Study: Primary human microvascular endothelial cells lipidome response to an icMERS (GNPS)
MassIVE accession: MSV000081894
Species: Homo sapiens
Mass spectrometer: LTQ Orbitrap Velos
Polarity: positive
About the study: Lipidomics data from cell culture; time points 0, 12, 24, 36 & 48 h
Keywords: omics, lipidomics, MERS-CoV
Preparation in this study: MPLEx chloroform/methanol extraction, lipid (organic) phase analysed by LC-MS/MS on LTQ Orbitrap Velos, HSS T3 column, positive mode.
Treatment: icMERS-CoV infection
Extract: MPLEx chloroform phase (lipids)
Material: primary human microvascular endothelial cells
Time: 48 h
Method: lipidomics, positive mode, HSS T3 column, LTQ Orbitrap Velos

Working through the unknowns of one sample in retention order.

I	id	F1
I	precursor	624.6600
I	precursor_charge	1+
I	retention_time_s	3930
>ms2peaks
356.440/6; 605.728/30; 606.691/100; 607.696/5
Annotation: Likely inorganic or metal-containing ion.

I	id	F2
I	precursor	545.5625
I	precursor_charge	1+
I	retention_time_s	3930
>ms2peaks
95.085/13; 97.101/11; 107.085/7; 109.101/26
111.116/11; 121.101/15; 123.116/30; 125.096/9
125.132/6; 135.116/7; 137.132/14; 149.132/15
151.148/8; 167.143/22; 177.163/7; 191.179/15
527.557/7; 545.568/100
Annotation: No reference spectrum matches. No formula scored well. By mass alone: 149.132 C11H17+, 137.132 C10H17+, 123.116 C9H15+, 121.101 C9H13+, 111.116 C8H15+, 109.101 C8H13+, 97.101 C7H13+, 95.085 C7H11+.

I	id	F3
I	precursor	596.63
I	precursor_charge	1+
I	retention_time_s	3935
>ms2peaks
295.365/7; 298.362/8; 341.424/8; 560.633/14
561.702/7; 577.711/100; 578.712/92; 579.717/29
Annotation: Likely inorganic or metal-containing ion.

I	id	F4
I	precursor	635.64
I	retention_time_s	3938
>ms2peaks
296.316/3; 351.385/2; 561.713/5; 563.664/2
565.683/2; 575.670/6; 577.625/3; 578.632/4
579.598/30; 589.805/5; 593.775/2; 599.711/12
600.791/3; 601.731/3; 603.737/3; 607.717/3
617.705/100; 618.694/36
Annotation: Likely inorganic or metal-containing ion.

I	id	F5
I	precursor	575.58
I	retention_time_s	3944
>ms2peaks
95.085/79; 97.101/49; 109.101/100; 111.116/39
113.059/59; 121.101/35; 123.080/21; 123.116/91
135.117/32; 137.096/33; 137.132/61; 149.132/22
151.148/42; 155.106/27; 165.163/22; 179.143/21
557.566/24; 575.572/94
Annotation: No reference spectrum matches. No formula scored well. By mass alone: 151.148 C11H19+, 137.132 C10H17+, 123.116 C9H15+, 121.101 C9H13+, 111.116 C8H15+, 109.101 C8H13+, 97.101 C7H13+, 95.085 C7H11+.

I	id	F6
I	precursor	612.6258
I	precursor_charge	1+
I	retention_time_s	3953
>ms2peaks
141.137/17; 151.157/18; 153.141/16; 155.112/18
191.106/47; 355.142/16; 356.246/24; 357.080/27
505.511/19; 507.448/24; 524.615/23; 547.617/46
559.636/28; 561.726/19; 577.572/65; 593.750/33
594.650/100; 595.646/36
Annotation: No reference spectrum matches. No formula scored well. By mass alone: 141.137 C8H17N2+.

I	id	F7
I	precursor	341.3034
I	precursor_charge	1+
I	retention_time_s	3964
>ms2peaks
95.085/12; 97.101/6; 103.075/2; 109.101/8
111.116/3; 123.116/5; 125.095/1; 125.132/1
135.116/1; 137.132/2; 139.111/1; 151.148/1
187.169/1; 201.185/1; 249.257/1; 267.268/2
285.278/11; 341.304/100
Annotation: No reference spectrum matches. No formula scored well. By mass alone: 151.148 C11H19+, 137.132 C10H17+, 135.116 C10H15+, 123.116 C9H15+, 111.116 C8H15+, 109.101 C8H13+, 97.101 C7H13+, 95.085 C7H11+.

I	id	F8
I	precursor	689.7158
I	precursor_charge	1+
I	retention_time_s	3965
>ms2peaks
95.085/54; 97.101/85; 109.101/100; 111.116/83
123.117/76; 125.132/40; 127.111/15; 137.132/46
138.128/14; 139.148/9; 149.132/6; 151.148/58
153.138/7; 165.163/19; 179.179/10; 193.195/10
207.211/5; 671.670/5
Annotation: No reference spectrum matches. No formula scored well. By mass alone: 151.148 C11H19+, 137.132 C10H17+, 125.132 C9H17+, 123.117 C9H15+, 111.116 C8H15+, 109.101 C8H13+, 97.101 C7H13+, 95.085 C7H11+.

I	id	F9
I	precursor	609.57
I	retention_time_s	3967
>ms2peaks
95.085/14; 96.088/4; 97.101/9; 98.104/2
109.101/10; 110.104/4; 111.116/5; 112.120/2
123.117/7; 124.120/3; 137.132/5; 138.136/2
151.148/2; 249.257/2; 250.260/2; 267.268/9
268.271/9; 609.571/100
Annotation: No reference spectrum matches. No formula scored well. By mass alone: 151.148 C11H19+, 137.132 C10H17+, 123.117 C9H15+, 111.116 C8H15+, 109.101 C8H13+, 97.101 C7H13+, 95.085 C7H11+.

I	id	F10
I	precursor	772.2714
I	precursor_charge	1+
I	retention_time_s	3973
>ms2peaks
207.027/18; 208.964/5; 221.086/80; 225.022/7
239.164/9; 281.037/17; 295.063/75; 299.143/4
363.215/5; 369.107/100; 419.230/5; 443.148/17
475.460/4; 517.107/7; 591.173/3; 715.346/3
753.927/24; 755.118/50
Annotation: Likely siloxane background ion. A better scan would help confirm this.

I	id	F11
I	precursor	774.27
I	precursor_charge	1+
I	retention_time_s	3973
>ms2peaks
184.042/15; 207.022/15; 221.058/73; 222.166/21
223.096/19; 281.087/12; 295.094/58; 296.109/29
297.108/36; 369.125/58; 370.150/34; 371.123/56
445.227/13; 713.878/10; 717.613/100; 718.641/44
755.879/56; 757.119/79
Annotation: Likely siloxane background ion. A better scan would help confirm this.

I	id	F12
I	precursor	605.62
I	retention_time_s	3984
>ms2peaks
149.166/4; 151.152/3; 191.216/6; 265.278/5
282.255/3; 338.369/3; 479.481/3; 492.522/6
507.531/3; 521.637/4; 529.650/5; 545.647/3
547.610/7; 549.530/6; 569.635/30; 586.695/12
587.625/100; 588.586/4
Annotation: Likely inorganic or metal-containing ion.

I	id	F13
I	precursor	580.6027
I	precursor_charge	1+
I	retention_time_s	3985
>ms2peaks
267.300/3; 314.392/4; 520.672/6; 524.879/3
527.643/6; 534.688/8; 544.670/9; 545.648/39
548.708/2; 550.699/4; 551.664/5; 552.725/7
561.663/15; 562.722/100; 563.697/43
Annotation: Likely inorganic or metal-containing ion.

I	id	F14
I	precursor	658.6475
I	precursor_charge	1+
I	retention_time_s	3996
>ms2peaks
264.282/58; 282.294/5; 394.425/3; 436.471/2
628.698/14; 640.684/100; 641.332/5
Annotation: Likely inorganic or metal-containing ion.

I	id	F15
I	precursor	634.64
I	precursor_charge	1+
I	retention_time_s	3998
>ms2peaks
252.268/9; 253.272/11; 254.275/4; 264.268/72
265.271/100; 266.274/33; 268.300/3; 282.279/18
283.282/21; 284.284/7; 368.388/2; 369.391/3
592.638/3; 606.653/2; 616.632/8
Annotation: Ion formula probably C42H82NO2+. The selected precursor is its M+2 isotope peak.

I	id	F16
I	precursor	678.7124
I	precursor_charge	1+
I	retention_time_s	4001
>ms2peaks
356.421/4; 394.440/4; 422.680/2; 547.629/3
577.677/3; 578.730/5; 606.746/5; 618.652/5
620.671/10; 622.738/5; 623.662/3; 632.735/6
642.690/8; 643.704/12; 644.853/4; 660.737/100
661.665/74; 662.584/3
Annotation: Likely inorganic or metal-containing ion.

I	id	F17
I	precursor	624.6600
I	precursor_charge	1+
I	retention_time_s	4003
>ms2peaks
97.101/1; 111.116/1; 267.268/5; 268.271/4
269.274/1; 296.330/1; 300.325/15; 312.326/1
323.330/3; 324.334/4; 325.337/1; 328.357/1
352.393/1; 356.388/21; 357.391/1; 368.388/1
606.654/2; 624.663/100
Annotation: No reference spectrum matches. No formula scored well. By mass alone: 97.101 C7H13+.

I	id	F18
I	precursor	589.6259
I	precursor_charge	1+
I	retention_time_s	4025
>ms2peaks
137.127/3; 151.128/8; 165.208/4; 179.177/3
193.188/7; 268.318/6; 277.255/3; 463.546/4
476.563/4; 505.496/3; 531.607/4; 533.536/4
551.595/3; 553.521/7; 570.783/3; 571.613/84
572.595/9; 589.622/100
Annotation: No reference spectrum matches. No formula scored well.

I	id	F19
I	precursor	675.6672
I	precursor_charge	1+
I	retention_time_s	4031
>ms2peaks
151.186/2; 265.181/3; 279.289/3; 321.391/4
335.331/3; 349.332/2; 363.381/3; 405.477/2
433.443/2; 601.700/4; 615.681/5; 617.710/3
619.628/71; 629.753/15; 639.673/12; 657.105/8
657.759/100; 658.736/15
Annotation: Likely inorganic or metal-containing ion.

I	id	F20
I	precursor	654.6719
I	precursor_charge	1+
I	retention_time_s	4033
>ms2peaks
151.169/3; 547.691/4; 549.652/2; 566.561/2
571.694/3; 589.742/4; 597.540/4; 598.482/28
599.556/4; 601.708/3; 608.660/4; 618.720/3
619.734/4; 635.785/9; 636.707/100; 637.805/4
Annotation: Likely inorganic or metal-containing ion.

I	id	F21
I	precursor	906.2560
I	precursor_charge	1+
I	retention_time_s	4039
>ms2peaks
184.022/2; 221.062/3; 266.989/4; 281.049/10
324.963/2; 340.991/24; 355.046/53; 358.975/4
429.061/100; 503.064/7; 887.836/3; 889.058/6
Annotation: Likely siloxane background ion. A better scan would help confirm this.

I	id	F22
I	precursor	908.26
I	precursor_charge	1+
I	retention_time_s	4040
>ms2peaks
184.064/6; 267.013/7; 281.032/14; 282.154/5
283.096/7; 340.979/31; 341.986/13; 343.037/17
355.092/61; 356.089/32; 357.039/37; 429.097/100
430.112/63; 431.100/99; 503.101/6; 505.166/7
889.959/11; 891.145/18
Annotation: Likely siloxane background ion. A better scan would help confirm this.

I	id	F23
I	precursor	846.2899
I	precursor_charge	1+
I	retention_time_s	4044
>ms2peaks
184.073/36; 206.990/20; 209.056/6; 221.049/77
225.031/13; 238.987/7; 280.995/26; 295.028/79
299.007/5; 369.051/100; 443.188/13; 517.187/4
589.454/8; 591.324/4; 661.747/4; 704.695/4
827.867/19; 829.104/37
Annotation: Likely siloxane background ion. A better scan would help confirm this.

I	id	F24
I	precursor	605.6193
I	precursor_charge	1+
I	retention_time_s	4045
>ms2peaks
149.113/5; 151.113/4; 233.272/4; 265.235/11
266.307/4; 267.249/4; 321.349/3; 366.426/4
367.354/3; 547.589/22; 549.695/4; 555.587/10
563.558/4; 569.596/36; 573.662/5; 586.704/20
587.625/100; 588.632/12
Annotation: Likely inorganic or metal-containing ion.

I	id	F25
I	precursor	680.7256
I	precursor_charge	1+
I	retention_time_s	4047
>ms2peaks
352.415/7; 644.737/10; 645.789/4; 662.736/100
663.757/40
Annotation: Likely inorganic or metal-containing ion. A better scan would help confirm this.
